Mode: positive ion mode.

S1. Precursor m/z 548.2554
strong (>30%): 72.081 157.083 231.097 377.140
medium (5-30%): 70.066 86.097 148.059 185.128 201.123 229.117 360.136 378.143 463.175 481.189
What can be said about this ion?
Fragments with one fitting formula: 86.097 C5H12N+, 72.081 C4H10N+, 70.066 C4H8N+. Often a marker: 86.097 (leucine or isoleucine immonium), 70.066 (proline immonium); isomers are possible. RT = 7.7 min

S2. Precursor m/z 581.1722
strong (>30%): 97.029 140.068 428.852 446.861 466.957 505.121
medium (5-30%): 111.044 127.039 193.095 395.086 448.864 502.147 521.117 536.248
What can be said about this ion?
Fragments with one fitting formula: 127.039 C6H7O3+, 111.044 C6H7O2+, 97.029 C5H5O2+. RT = 7.7 min

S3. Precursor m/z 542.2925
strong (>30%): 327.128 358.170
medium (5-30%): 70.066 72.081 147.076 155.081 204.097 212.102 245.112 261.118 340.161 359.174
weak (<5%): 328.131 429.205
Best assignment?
Fragments with one fitting formula: 147.076 C5H11N2O3+, 72.081 C4H10N+, 70.066 C4H8N+. Often a marker: 70.066 (proline immonium); isomers are possible. RT = 7.7 min

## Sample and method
Organism or sample type: Nostoc punctiforme
Mass spectrometer: Q Exactive
Preparation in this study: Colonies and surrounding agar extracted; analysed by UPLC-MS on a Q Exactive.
Sample: strain: ATCC 29133 (PCC 73102); genotype: pks2 knockout; extract: agar surrounding colonies
Study: Nostoc punctiforme ATCC 29133
Accession: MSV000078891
